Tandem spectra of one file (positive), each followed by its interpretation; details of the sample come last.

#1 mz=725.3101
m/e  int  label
86.0603  9  C4H8NO+
126.0543  9  C6H8NO2+
138.0559  10  C7H8NO2+
173.0929  81  C7H13N2O3+
201.0886  13
204.0874  26  C8H14NO5+
215.1028  30  C9H15N2O4+
225.0847  6
231.1332  100  C10H19N2O4+
305.1347  10  C12H21N2O7+
314.1380  9  C18H20NO4+
333.1292  52  C13H21N2O8+
344.1833  18
431.2151  24
432.2162  6
446.1808  7
476.2239  46  C20H34N3O10+
477.2307  14  C17H37N2O13+
545.2469  7
563.2567  93  C23H39N4O12+ (loss of C6H10O5)
564.2586  32
605.2615  8
Result: Best ion formula, uncertain: C29H49N4O17+. Retention 169 s.

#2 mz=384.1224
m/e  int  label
107.0501  24  C7H7O+
114.0373  21  C5H8NS+
115.0216  5  C5H7OS+
122.0597  5  C7H8NO+
126.0382  4  C6H8NS+
128.0524  8  C6H10NS+
134.0594  6  C8H8NO+
143.0628  7
160.0426  60  C6H10NO2S+
163.0872  8  C9H11N2O+
174.0573  9
180.0656  4  C9H10NO3+
183.0592  14  C8H11N2OS+
189.0693  100
190.0724  7
191.0805  10
217.0603  10  C11H9N2O3+ (loss of C5H13NO3S)
229.0636  4  C9H13N2O3S+ (loss of C7H9NO3)
243.1126  11  C14H15N2O2+ (loss of C2H7NO4S)
277.1022  7
305.0967  6  C15H17N2O3S+ (loss of CH5NO3)
323.1054  14  C15H19N2O4S+ (loss of CH3NO2)
Result: Tentatively amoxicilloic acid, CC1(C)SC(C(NC(=O)C(N)c2ccc(O)cc2)C(=O)O)NC1C(=O)O or a related isomer (C16H21N3O6S, [M+H]+). Retention 68 s.
Possible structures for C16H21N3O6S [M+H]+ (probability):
- amoxicilloic acid, CC1(C)SC(C(NC(=O)C(N)c2ccc(O)cc2)C(=O)O)NC1C(=O)O: 0.59
- not listed: 0.41

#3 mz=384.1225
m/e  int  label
107.0494  27  C7H7O+
114.0376  21  C5H8NS+
122.0599  8  C7H8NO+
126.0365  4  C6H8NS+
128.0530  7  C6H10NS+
134.0603  5  C8H8NO+
143.0639  7  C6H11N2S+
146.0601  5  C9H8NO+
148.0758  6  C9H10NO+
160.0425  68  C6H10NO2S+
163.0865  11  C9H11N2O+
174.0565  8
180.0650  4  C9H10NO3+
183.0588  10  C8H11N2OS+
189.0691  100
190.0720  10
191.0802  15
217.0615  10  C11H9N2O3+ (loss of C5H13NO3S)
243.1131  11  C14H15N2O2+ (loss of C2H7NO4S)
277.1003  6  C14H17N2O2S+ (loss of C2H5NO4)
305.0949  6  C15H17N2O3S+ (loss of CH5NO3)
323.1053  15  C15H19N2O4S+ (loss of CH3NO2)
Result: Tentatively amoxicilloic acid, CC1(C)SC(C(NC(=O)C(N)c2ccc(O)cc2)C(=O)O)NC1C(=O)O or a related isomer (C16H21N3O6S, [M+H]+). Retention 89 s.
Possible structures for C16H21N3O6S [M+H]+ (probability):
- amoxicilloic acid, CC1(C)SC(C(NC(=O)C(N)c2ccc(O)cc2)C(=O)O)NC1C(=O)O: 0.59
- not listed: 0.41

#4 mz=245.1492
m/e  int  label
70.0668  9
84.9623  7
85.0110  20
86.0613  34
86.0965  34  C5H12N+ (loss of C6H9NO4)
102.0374  13
132.0662  100  C5H10NO3+ (loss of C6H11NO)
132.1010  5  C6H14NO2+ (loss of C5H7NO2)
133.0696  8
136.9302  7
Result: Ion C11H21N2O4+, likely [M+H]+ of C11H20N2O4; structure open. Class: Carboxylic acids and derivatives. A better scan would help confirm this. Retention 92 s.
Possible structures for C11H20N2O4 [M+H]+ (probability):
- CC(C)CC(N)C(=O)N1CC(O)CC1C(=O)O: 0.18
- isoleucyl-hydroxyproline, CCC(C)C(N)C(=O)N1CC(O)CC1C(=O)O: 0.15
- not listed: 0.67

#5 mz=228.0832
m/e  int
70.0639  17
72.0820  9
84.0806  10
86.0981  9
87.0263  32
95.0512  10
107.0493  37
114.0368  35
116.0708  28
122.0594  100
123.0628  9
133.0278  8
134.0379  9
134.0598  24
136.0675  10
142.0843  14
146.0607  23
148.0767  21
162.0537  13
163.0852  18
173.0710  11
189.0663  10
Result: By mass alone: 116.0708 C5H10NO2+, 84.0806 C5H10N+. No formula scored well. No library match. Retention 179 s.

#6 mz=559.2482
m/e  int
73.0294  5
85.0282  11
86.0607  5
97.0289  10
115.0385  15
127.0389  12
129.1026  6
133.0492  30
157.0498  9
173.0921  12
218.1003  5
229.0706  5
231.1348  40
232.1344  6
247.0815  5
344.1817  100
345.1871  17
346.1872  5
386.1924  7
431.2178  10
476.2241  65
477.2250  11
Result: By mass alone: 173.0921 C7H13N2O3+, 157.0498 C7H9O4+, 129.1026 C6H13N2O+, 127.0389 C6H7O3+, 115.0385 C5H7O3+, 97.0289 C5H5O2+, 86.0607 C4H8NO+, 85.0282 C4H5O2+. No formula scored well. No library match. Retention 176 s.

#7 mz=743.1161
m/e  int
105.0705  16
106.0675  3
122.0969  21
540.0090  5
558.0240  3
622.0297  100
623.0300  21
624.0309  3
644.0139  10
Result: By mass alone: 122.0969 C8H12N+, 105.0705 C8H9+. No formula scored well. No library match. Retention 94 s.

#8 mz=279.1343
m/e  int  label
70.0652  5  C4H8N+
84.0802  2
86.0605  9  C4H8NO+ (loss of C10H11NO3)
91.0538  10  C7H7+ (loss of C7H12N2O4)
103.0543  8  C8H7+ (loss of C6H12N2O4)
104.0564  2
110.0712  2
114.0554  2
116.0709  13  C5H10NO2+ (loss of C9H9NO2)
118.0659  2
119.0486  14  C8H7O+ (loss of C6H12N2O3)
120.0808  100  C8H10N+ (loss of C6H9NO4)
121.0846  11
132.0660  34  C5H10NO3+ (loss of C9H9NO)
133.0673  2
136.0756  42  C8H10NO+ (loss of C6H9NO3)
137.0777  4
147.0428  2
148.0760  2
163.0875  1
191.0888  2
262.1273  2
Result: Tentatively tyrosyl-proline, NC(Cc1ccc(O)cc1)C(=O)N1CCCC1C(=O)O or a related isomer (C14H18N2O4, [M+H]+). Class: Carboxylic acids and derivatives. Retention 175 s.
Possible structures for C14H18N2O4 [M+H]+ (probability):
- tyrosyl-proline, NC(Cc1ccc(O)cc1)C(=O)N1CCCC1C(=O)O: 0.54
- NC(Cc1ccccc1)C(=O)N1CC(O)CC1C(=O)O: 0.04
- not listed: 0.42

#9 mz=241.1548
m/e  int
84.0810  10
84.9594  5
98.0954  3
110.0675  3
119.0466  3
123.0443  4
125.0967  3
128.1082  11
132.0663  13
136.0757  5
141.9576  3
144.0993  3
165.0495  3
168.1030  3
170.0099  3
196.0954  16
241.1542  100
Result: Ion formula C12H21N2O3+; adduct and structure open. A better scan would help confirm this. Retention 60 s.

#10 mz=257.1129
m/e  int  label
80.0502  10  C5H6N+ (loss of C6H11NO5)
81.0527  6
82.0652  12  C5H8N+ (loss of C6H9NO5)
108.0448  95  C6H6NO+ (loss of C5H11NO4)
109.0520  18  C6H7NO+•
122.0573  5
125.0713  66  C6H9N2O+ (loss of C5H8O4)
126.0784  24
149.0233  35  C8H5O3+ (loss of C3H12N2O2)
176.9775  5
194.9883  4
196.1142  9
214.9313  7
240.0865  100  C11H14NO5+ (loss of NH3)
241.0896  23
242.0892  5
257.1124  89  C11H17N2O5+ (precursor)
Result: [M+H]+ of C11H16N2O5; best candidate, uncertain: 1-(beta-Ribofuranosyl)-1,4-dihydronicotinamide, NC(=O)C1=CN(C2OC(CO)C(O)C2O)C=CC1. Retention 70 s.
Possible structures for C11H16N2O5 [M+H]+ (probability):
- 1-(beta-Ribofuranosyl)-1,4-dihydronicotinamide, NC(=O)C1=CN(C2OC(CO)C(O)C2O)C=CC1: 0.56
- NC(=O)C1=CN(C2(O)COC(CO)C2O)C=CC1: 0.03
- not listed: 0.41

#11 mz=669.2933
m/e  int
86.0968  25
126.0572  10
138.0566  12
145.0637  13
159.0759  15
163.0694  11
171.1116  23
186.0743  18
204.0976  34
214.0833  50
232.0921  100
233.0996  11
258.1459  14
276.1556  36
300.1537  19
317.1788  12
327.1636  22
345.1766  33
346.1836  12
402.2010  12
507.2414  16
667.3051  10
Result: Losses from the precursor: C6H10O5 to 507.2414. By mass alone: 159.0759 C6H11N2O3+, 86.0968 C5H12N+. Often a marker: 86.0968 (leucine or isoleucine immonium); isomers are possible. No formula scored well. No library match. Retention 176 s.

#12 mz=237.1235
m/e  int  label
82.0666  10
84.0810  9  C5H10N+ (loss of C7H7NO3)
94.0664  7
116.0741  6
117.0585  11
120.0796  30
123.0546  22  C6H7N2O+ (loss of C6H10O2)
130.0639  7
130.0888  8
132.0793  8
133.0902  21
143.0745  7
146.0606  8  C9H8NO+ (loss of C3H9NO2)
146.0932  9
147.1030  12
148.0729  6
148.1122  100  C10H14N+ (loss of C2H3NO3)
149.0536  7
149.1118  7
158.0960  13  C11H12N+ (loss of CH5NO3)
162.0662  12
175.1221  27  C11H15N2+ (loss of CH2O3)
Result: Ion C12H17N2O3+, likely [M+H]+ of C12H16N2O3; structure open. A better scan would help confirm this. Retention 176 s.
Possible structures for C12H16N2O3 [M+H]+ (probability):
- beta-Ala-Phe, NCCC(=O)NC(Cc1ccccc1)C(=O)O: 0.12
- Ala-phe, CC(N)C(=O)NC(Cc1ccccc1)C(=O)O: 0.04
- not listed: 0.84

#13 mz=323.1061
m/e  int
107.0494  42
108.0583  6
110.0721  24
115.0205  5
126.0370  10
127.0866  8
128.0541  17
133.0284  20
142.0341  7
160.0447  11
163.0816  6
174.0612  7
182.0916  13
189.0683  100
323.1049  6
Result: Best ion formula, uncertain: C15H19N2O4S+. Another ion of the same compound would help confirm this. Retention 89 s.

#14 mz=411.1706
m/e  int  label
70.0667  3
84.0807  2
86.0598  11  C4H8NO+
86.0971  9  C5H12N+
110.0712  3
116.0716  6  C5H10NO2+
120.0816  2
122.0604  8  C7H8NO+
128.0539  3
132.0661  19  C5H10NO3+
136.0766  2
143.0815  47  C6H11N2O2+
167.0822  2
171.0764  100  C7H11N2O3+
174.0598  7
189.0703  12
193.0983  4
237.1273  2
245.1487  3
256.1659  6  C12H22N3O3+ (loss of C6H5NO2S)
284.1600  12  C13H22N3O4+ (loss of C5H5NOS)
323.1106  3
Result: Tentatively Phe-Asn-Met, CSCCC(NC(=O)C(CC(N)=O)NC(=O)C(N)Cc1ccccc1)C(=O)O or a related isomer (C18H26N4O5S, [M+H]+). A better scan would help confirm this. Retention 187 s.
Possible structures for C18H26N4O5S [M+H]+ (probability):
- Phe-Asn-Met, CSCCC(NC(=O)C(CC(N)=O)NC(=O)C(N)Cc1ccccc1)C(=O)O: 0.52
- not listed: 0.48

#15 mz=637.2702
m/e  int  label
70.0661  12  C4H8N+
126.0541  26  C6H8NO2+
136.0753  53  C8H10NO+
138.0551  36  C7H8NO2+
144.0663  8  C6H10NO3+
168.0659  18  C8H10NO3+
186.0765  12  C8H12NO4+
204.0869  23  C8H14NO5+
218.1055  11  C12H14N2O2+•
233.1277  73  C13H17N2O2+
245.1129  85  C10H17N2O5+
246.1148  14
261.1215  50
262.1252  14
342.1657  33  C15H24N3O6+
374.1743  9
377.1560  100  C15H25N2O9+
378.1584  19
474.2091  51  C20H32N3O10+ (loss of C9H9NO2)
475.2066  11  C24H31N2O8+ (loss of C5H10N2O4)
505.2310  31
637.2659  23  C29H41N4O12+ (precursor)
Result: Ion C29H41N4O12+, likely [M+H]+ of C29H40N4O12; structure open. Retention 172 s.

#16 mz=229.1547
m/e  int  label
70.0656  18  C4H8N+ (loss of C7H13NO3)
84.9606  2
96.0807  7  C6H10N+ (loss of C5H11NO3)
98.0597  2
114.0545  7  C5H8NO2+ (loss of C6H13NO)
114.0923  4  C6H12NO+ (loss of C5H9NO2)
116.0702  3
124.0759  3
126.0903  2
142.0860  100  C7H12NO2+ (loss of C4H9NO)
143.0899  4
170.0817  5  C8H12NO3+ (loss of C3H9N)
229.1547  71  C11H21N2O3+ (precursor)
Result: [M]+ of C11H21N2O3; best candidate, uncertain: Tmap, CC(C(=O)N1CCCC1C(=O)[O-])[N+](C)(C)C. Retention 50 s.
Possible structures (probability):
- Tmap, CC(C(=O)N1CCCC1C(=O)[O-])[N+](C)(C)C as [M]+: 0.69
- C[N+](C)(C)CCC(=O)N1CCCC1C(=O)O as [M]+ (in silico): 0.03
- not listed: 0.28

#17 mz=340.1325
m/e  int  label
70.0665  3
107.0494  23  C7H7O+
108.0528  4
110.0680  3
114.0382  4  C5H8NS+
121.0667  4
122.0601  6  C7H8NO+
126.0382  7  C6H8NS+
128.0538  6  C6H10NS+
136.0752  5  C8H10NO+
141.0482  4
143.0631  8  C6H11N2S+ (loss of C9H11NO4)
160.0421  24  C6H10NO2S+ (loss of C9H12N2O2)
163.0862  9  C9H11N2O+ (loss of C6H11NO3S)
174.0566  4
189.0261  8
189.0689  100  C7H13N2O2S+ (loss of C8H9NO2)
190.0723  9
191.0774  6
229.0648  4
305.0938  4
323.1058  10  C15H19N2O4S+ (loss of NH3)
Result: [M+H]+ of C15H21N3O4S; best candidate, uncertain: CC1(C)SC(CNC(=O)C(N)c2ccc(O)cc2)NC1C(=O)O. Retention 173 s.
Possible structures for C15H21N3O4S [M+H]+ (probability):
- CC1(C)SC(CNC(=O)C(N)c2ccc(O)cc2)NC1C(=O)O: 0.61
- not listed: 0.39

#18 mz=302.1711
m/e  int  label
70.0638  5
84.0820  11
86.0612  29
86.0970  59  C5H12N+
107.0490  13  C7H7O+ (loss of C6H17N3O4)
110.0697  10
114.0368  19
116.0703  9  C5H10NO2+ (loss of C8H14N2O3)
120.0102  7
129.1039  9
132.0653  100  C5H10NO3+ (loss of C8H14N2O2)
133.0665  6
134.0599  14  C8H8NO+ (loss of C5H16N2O4)
141.0451  5  C9H5N2+ (loss of C4H19NO5)
143.1169  51
144.1212  6
157.1080  5
159.1128  9  C7H15N2O2+ (loss of C6H9NO3)
160.0432  26
162.0545  7  C9H8NO2+ (loss of C4H16N2O3)
175.1182  6
243.0432  7
Result: Ion C13H24N3O5+, likely [M+H]+ of C13H23N3O5; structure open. A better scan would help confirm this. Retention 179 s.
Possible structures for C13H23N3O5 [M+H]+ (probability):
- CC(C)CC(NC(=O)CN)C(=O)N1CC(O)CC1C(=O)O: 0.24
- CCC(C)C(NC(=O)CN)C(=O)N1CC(O)CC1C(=O)O (in silico): 0.06
- not listed: 0.70

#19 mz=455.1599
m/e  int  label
100.0406  6
107.0504  11
120.0802  9  C8H10N+
122.0602  84  C7H8NO+
123.0621  11
128.0524  31  C6H10NS+
160.0410  10
163.0865  9  C9H11N2O+
174.0581  85  C7H12NO2S+
175.0622  7
189.0698  100
190.0724  12
191.0823  26  C10H11N2O2+
193.0969  45  C10H13N2O2+
194.0998  6
213.1227  9  C10H17N2O3+
229.0636  10
295.1128  7
305.0955  5  C15H17N2O3S+ (loss of C4H10N2O4)
323.1058  56  C15H19N2O4S+ (loss of C4H8N2O3)
324.1084  25
349.0851  6  C16H17N2O5S+ (loss of C3H10N2O2)
Result: Ion C19H27N4O7S+, likely [M+H]+ of C19H26N4O7S; structure open. Class: Carboxylic acids and derivatives. Retention 176 s.
Possible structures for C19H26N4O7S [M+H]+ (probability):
- CC(N)C(=O)NC(C(=O)NC(C(=O)O)C1NC(C(=O)O)C(C)(C)S1)c1ccc(O)cc1 (in silico): 0.10
- not listed: 0.90

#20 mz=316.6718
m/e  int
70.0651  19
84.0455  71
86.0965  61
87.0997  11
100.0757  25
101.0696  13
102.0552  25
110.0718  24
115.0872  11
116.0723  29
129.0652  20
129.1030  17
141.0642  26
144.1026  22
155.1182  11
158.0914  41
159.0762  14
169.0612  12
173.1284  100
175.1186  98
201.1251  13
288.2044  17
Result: By mass alone: 115.0872 C5H11N2O+, 102.0552 C4H8NO2+, 100.0757 C5H10NO+, 86.0965 C5H12N+, 70.0651 C4H8N+. Often a marker: 86.0965 (leucine or isoleucine immonium), 70.0651 (proline immonium); isomers are possible. No formula scored well. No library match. Retention 177 s.

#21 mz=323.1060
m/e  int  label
70.0656  27  C4H8N+
84.0802  11  C5H10N+
86.0966  14  C5H12N+
107.0488  43  C7H7O+
110.0707  19
114.0382  28  C5H8NS+
116.0699  20  C5H10NO2+
120.0544  11
120.0815  33  C8H10N+
121.0625  11
122.0596  13  C7H8NO+
126.0374  12  C6H8NS+ (loss of C9H11NO4)
128.0537  20  C6H10NS+ (loss of C9H9NO4)
133.0271  43
160.0429  29  C6H10NO2S+ (loss of C9H9NO2)
163.0887  20
166.0612  27
173.1281  11
174.0568  12
181.0988  11
189.0696  100  C7H13N2O2S+ (loss of C8H6O2)
213.1259  10
Result: Ion C15H19N2O4S+, likely [M+H]+ of C15H18N2O4S; structure open. A better scan would help confirm this. Retention 182 s.

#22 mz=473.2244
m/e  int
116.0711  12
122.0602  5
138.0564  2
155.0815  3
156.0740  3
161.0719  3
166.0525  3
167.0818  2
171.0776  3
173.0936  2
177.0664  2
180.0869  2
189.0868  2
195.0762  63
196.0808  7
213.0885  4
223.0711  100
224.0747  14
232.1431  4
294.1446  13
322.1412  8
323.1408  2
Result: By mass alone: 122.0602 C7H8NO+, 116.0711 C5H10NO2+. No formula scored well. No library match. Retention 184 s.

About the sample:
Organism: Acinonyx jubatus
Mass spectrometer: maXis
Study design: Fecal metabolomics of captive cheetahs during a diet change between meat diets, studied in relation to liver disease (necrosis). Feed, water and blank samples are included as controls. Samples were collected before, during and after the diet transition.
Sample: method: C18 positive ESI maXis; treatment: original diet (Special Beef); health: healthy; material: feces
Project: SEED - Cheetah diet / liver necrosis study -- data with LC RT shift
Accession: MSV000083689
